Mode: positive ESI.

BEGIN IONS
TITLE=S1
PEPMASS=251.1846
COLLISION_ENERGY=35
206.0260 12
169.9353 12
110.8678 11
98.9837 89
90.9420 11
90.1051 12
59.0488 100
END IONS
Ion formula C12H27O5+; adduct and structure open. This scan alone may not settle the call. Some main peaks are unassigned, so the spectrum may be mixed. The spectrum may be mixed. It comes off at 813 s.

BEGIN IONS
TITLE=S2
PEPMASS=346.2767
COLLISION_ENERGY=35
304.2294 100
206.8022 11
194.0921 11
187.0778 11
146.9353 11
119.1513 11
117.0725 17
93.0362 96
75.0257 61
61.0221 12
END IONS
Mass differences fit C3H6 to 304.2294. Formula candidates: C19H40NO2S+, score 0.16. It comes off at 813 s.

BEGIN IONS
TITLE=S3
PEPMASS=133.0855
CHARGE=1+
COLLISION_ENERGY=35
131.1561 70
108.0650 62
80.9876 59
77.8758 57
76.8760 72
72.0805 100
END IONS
C6H13O3+; most likely C6H12O3 as [M+H]+. No structure assigned. Some main peaks are unassigned, so the spectrum may be mixed. It comes off at 813 s.

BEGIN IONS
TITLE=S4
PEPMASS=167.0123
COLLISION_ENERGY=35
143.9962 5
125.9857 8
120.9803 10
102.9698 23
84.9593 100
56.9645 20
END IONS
Reads as inorganic or metal-containing ion. (p = 0.80). It comes off at 813 s.

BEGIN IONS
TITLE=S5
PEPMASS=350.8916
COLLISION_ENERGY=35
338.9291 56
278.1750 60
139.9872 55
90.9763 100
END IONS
Reads as inorganic or metal-containing ion. (p = 0.65). It comes off at 813 s.

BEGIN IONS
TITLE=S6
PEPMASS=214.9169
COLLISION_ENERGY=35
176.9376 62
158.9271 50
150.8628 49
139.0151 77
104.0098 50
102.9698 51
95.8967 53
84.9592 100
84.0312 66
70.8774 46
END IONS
Reads as inorganic or metal-containing ion. (p = 0.65). It comes off at 813 s.

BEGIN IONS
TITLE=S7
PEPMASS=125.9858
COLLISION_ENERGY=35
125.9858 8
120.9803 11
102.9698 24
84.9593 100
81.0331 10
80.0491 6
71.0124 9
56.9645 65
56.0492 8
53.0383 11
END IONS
Likely calcium adduct ion: CaC3H4NO2+. (p = 0.65) The spectrum may be mixed. It comes off at 814 s.

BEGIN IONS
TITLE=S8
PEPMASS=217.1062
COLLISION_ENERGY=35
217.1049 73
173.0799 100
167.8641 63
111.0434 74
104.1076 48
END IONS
C10H17O5+; most likely C10H16O5 as [M+H]+. No structure assigned. This scan alone may not settle the call. (p = 0.76). It comes off at 814 s.
Peak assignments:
  217.1049 C10H17O5+ precursor
  173.0799 C8H13O4+ loss of C2H4O
  111.0434 C6H7O2+ loss of C4H10O3
Candidates, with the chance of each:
  0.30 Lactone G (AA-DEG), O=C1CCCCC(=O)OCCOCCO1 as [M+H]+
  0.12 bis(2-hydroxyethyl) hexanedioate, O=C(CCCCC(=O)OCCO)OCCO as [M+H-H2O]+
  0.58 something else

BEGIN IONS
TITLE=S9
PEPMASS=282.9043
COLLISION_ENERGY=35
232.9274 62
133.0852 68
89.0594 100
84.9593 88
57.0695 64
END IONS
Reads as inorganic or metal-containing ion. This scan alone may not settle the call. (p = 0.78). It comes off at 814 s.

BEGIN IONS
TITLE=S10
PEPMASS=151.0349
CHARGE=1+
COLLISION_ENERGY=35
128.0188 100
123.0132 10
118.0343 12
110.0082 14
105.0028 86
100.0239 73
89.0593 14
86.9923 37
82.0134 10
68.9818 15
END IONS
Likely magnesium adduct ion: MgC5H7N2O2+. (p = 0.79) The spectrum may be mixed. It comes off at 814 s.

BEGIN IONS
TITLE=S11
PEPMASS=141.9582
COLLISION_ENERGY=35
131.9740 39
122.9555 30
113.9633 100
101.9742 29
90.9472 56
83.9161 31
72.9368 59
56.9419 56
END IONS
Reads as inorganic or metal-containing ion. (p = 0.80). It comes off at 815 s.

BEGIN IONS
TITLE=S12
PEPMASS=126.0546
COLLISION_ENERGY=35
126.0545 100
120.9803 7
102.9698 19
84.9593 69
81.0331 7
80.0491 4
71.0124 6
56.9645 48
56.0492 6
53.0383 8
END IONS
Ion formula C6H8NO2+; adduct and structure open. Some main peaks are unassigned, so the spectrum may be mixed. The spectrum may be mixed. It comes off at 815 s.

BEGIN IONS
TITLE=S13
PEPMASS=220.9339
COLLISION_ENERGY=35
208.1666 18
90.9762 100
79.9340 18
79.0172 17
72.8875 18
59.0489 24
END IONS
No annotation. It comes off at 815 s.

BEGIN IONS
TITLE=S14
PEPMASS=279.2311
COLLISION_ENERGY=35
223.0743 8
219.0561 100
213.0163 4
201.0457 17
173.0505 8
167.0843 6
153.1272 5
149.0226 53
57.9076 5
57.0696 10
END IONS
Ion formula C18H31O2+; adduct and structure open. This scan alone may not settle the call. Some main peaks are unassigned, so the spectrum may be mixed. The spectrum may be mixed. It comes off at 815 s.

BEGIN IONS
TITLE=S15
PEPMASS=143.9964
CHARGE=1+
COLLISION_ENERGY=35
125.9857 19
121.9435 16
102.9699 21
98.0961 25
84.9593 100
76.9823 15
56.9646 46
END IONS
Reads as inorganic or metal-containing ion. (p = 0.80). It comes off at 815 s.

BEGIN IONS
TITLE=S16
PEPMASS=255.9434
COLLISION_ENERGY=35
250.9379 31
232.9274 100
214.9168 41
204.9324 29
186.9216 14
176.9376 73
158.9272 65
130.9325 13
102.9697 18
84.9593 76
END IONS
Reads as inorganic or metal-containing ion. (p = 0.80). It comes off at 816 s.

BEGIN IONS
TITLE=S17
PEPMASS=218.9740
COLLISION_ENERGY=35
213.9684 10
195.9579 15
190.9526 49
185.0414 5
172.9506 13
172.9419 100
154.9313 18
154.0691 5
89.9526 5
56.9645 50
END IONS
Reads as inorganic or metal-containing ion. (p = 0.80). It comes off at 816 s.

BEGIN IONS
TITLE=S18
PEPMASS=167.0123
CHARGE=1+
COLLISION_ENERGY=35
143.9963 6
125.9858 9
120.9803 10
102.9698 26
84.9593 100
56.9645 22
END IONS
Likely calcium adduct ion: CaC5H7N2O2+. (p = 0.75). It comes off at 816 s.

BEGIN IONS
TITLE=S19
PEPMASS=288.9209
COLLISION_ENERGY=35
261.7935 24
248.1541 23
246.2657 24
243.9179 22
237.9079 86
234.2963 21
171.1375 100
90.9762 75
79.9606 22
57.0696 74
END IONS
Not annotated. It comes off at 816 s.

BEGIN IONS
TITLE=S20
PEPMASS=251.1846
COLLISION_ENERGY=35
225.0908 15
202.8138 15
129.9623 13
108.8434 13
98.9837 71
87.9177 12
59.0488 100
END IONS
Ion formula C12H27O5+; adduct and structure open. This scan alone may not settle the call. Some main peaks are unassigned, so the spectrum may be mixed. The spectrum may be mixed. It comes off at 816 s.

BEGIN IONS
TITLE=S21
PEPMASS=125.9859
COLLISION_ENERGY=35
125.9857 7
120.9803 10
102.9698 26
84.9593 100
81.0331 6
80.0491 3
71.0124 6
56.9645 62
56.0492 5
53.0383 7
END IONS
Likely calcium adduct ion: CaC3H4NO2+. (p = 0.65). It comes off at 817 s.

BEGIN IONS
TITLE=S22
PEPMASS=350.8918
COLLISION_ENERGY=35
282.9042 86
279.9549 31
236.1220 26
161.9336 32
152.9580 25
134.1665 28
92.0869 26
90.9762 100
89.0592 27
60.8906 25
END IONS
Reads as inorganic or metal-containing ion. (p = 0.65). It comes off at 817 s.

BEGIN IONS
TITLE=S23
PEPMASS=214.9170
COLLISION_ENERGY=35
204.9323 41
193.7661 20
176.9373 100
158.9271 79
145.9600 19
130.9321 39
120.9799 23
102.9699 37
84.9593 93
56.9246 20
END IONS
Reads as inorganic or metal-containing ion. (p = 0.80). It comes off at 817 s.

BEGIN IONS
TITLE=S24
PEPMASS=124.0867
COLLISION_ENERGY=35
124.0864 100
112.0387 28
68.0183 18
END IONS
Ion formula C6H10N3+; adduct and structure open. This scan alone may not settle the call. It comes off at 817 s.

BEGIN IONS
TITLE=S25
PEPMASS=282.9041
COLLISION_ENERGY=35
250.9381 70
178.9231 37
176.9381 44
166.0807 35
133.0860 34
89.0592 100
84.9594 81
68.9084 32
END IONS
Reads as inorganic or metal-containing ion. (p = 0.65). It comes off at 817 s.

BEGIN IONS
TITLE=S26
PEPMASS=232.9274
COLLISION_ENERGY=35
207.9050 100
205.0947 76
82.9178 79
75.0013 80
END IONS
Tentative composition C4H3NaO6PS+. This scan alone may not settle the call. Some main peaks are unassigned, so the spectrum may be mixed. It comes off at 817 s.

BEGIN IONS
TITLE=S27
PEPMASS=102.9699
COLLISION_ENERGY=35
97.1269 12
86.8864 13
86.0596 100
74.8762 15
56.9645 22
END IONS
Mass differences fit CH2O2 to 56.9645. It comes off at 817 s.

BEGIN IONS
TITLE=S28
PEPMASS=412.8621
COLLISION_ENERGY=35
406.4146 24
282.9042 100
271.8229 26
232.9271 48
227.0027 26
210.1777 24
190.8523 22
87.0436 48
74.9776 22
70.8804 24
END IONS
Reads as inorganic or metal-containing ion. (p = 0.65). It comes off at 817 s.

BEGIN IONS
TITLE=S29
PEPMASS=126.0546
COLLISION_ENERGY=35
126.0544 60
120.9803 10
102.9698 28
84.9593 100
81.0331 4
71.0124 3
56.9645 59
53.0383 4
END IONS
Ion formula C6H8NO2+; adduct and structure open. Some main peaks are unassigned, so the spectrum may be mixed. The spectrum may be mixed. It comes off at 818 s.

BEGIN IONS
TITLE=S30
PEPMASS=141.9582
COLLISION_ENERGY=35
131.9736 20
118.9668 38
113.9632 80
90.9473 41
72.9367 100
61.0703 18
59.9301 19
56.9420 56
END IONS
Reads as inorganic or metal-containing ion. (p = 0.80). It comes off at 818 s.

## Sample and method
Source: Homo sapiens
Mass spectrometer: Obitrap ID-X Tribrid
Clinical group: deceased body donor
Method: HILIC, positive ESI, metabolomics
Time: 834 days post-mortem
Material: tibial bone
Decomposition stage: Skeletonised
Title: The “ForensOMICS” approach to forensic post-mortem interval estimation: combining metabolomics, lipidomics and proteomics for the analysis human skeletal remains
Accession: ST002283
